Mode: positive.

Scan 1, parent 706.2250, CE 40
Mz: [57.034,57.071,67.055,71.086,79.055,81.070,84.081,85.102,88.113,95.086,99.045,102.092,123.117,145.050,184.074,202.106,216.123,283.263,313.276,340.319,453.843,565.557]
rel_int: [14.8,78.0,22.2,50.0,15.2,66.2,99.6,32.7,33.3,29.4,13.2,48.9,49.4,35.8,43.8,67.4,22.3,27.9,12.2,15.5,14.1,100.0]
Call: Fragments with one fitting formula: 123.117 C9H15+, 99.045 C5H7O2+, 95.086 C7H11+, 88.113 C5H14N+, 85.102 C6H13+, 84.081 C5H10N+, 81.070 C6H9+, 79.055 C6H7+, 71.086 C5H11+, 67.055 C5H7+, 57.071 C4H9+, 57.034 C3H5O+. Commonly read as 84.081 (lysine or pipecolate immonium), though other structures fit. The spectrum may be mixed. Elutes at 13.4 min.

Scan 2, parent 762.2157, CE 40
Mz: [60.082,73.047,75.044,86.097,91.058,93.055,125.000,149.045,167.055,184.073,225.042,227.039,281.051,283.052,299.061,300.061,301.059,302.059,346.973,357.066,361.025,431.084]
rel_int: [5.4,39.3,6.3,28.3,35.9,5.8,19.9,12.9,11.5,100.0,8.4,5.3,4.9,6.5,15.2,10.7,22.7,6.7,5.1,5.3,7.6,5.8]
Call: Fragments with one fitting formula: 93.055 C3H9O3+, 86.097 C5H12N+, 75.044 C3H7O2+, 60.082 C3H10N+. The spectrum may be mixed. Elutes at 13.4 min.

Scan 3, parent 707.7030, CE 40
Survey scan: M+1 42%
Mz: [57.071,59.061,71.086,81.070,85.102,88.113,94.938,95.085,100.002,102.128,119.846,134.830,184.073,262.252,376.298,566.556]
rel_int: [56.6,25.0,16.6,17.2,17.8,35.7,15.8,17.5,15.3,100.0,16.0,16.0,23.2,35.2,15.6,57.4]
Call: Fragments with one fitting formula: 102.128 C6H16N+, 95.085 C7H11+, 88.113 C5H14N+, 85.102 C6H13+, 81.070 C6H9+, 71.086 C5H11+, 59.061 C2H7N2+, 57.071 C4H9+. Formula candidates: C45H91N2O3+, score 0.30. Elutes at 13.4 min.

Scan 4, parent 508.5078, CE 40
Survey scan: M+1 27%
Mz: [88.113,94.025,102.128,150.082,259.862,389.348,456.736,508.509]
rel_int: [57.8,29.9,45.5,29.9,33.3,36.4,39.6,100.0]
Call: Tentative composition C33H66NO2+. A better scan would help confirm this. Elutes at 13.4 min.

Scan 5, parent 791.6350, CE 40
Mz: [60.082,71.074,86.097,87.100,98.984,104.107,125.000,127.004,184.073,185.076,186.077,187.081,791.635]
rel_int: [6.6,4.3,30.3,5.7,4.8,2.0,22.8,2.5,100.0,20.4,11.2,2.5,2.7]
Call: The ion is C44H89NO8P+. The selected precursor is its M+1 isotope peak. Estimated probability 0.98. The spectrum may be mixed. Elutes at 13.4 min.

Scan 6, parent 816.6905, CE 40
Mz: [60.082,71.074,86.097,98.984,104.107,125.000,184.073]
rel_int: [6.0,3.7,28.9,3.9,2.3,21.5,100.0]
ion: ["C3H10N+",null,"C5H12N+",null,null,"C2H6O4P+",null]
Call: Tentative composition C46H95N3O6P+. Another ion of the same compound would help confirm this. Estimated probability 0.81. The spectrum may be mixed. Elutes at 13.5 min.

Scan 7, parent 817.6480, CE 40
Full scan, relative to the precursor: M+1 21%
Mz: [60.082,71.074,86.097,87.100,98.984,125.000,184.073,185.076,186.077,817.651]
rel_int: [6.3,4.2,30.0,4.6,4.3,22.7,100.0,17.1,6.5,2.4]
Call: [M+H]+ of PC 38:1, C46H90NO8P. The selected precursor is its M+1 isotope peak. Estimated probability 0.92. Elutes at 13.4 min.

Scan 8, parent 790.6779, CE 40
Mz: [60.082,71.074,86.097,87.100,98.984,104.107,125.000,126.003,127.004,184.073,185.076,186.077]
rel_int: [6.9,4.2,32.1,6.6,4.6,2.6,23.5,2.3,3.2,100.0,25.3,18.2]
ion: ["C3H10N+",null,"C5H12N+",null,"H4O4P+",null,"C2H6O4P+",null,null,null,null,null]
Call: Tentatively the lipid SM 39:1;O2 (C44H89N2O6P, [M+NH4]+). Another ion of the same compound would help confirm this. Estimated probability 0.56. The spectrum may be mixed. Elutes at 13.4 min.

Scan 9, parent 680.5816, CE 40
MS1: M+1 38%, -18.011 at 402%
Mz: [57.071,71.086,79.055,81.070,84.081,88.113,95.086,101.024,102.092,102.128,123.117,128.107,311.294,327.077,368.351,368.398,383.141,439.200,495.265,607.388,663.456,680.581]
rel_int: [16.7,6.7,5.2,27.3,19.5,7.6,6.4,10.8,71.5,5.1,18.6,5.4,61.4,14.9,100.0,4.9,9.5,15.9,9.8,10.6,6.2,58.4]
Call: Fragments with one fitting formula: 123.117 C9H15+, 102.128 C6H16N+, 101.024 C4H5O3+, 95.086 C7H11+, 88.113 C5H14N+, 84.081 C5H10N+, 81.070 C6H9+, 79.055 C6H7+, 71.086 C5H11+, 57.071 C4H9+. Commonly read as 84.081 (lysine or pipecolate immonium), though other structures fit. Elutes at 13.5 min.

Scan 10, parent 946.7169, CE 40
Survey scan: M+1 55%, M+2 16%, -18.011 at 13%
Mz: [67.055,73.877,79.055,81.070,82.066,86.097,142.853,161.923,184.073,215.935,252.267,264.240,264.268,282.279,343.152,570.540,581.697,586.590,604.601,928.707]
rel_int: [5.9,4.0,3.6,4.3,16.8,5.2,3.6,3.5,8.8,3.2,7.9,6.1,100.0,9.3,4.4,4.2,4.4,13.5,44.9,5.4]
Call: The ion is C52H100NO13+. A better scan would help confirm this. Elutes at 13.4 min.

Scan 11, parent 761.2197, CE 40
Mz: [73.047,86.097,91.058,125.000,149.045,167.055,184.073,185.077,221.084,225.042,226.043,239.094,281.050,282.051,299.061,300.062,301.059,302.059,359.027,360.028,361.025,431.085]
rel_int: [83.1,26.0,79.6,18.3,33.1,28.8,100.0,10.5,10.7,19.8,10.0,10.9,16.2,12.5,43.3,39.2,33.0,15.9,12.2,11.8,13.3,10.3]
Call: Fragments with one fitting formula: 86.097 C5H12N+. The spectrum may be mixed. Elutes at 13.4 min.

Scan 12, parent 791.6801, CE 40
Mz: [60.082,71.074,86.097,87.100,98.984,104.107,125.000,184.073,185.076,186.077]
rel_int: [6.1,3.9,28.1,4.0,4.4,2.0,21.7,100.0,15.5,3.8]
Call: Tentatively the lipid SM 40:0;O2 (C45H93N2O6P, [M+H]+). The selected precursor is its M+2 isotope peak. Estimated probability 0.68. The spectrum may be mixed. Elutes at 13.5 min.

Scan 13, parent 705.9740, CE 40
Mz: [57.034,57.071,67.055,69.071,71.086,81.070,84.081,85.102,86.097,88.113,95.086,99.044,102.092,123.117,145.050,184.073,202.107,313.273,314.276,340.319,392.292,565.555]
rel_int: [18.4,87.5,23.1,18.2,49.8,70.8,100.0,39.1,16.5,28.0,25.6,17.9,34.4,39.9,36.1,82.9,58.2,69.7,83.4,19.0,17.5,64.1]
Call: Fragments with one fitting formula: 123.117 C9H15+, 95.086 C7H11+, 88.113 C5H14N+, 86.097 C5H12N+, 85.102 C6H13+, 84.081 C5H10N+, 81.070 C6H9+, 71.086 C5H11+, 69.071 C5H9+, 67.055 C5H7+, 57.071 C4H9+, 57.034 C3H5O+. Commonly read as 84.081 (lysine or pipecolate immonium), though other structures fit. The spectrum may be mixed. Elutes at 13.4 min.

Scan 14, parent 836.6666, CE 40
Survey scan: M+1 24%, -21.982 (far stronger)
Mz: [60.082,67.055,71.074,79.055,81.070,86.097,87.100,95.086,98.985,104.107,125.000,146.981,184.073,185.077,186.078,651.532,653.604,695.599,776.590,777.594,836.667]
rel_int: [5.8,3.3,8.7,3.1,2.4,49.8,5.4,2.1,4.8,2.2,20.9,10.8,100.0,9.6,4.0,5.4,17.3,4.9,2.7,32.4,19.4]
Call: Tentative composition C47H93N2NaO6P+. The selected precursor is its M+1 isotope peak. Estimated probability 0.89. Elutes at 13.4 min.

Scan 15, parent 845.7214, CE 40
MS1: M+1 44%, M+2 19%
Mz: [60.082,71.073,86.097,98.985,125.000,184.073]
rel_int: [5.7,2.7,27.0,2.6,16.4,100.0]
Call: Fragments with one fitting formula: 86.097 C5H12N+, 60.082 C3H10N+. Elutes at 13.4 min.

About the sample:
Organism: Mus musculus
Acquired on: Thermo Q Exactive Plus Orbitrap
Genotype: Fgf21 floxed control (wild type)
Material: heart
Method: positive ion mode, reversed phase C18
Treatment: transverse aortic constriction
Time: 3 days post-surgery
Sample metadata: sample source: Heart
Project: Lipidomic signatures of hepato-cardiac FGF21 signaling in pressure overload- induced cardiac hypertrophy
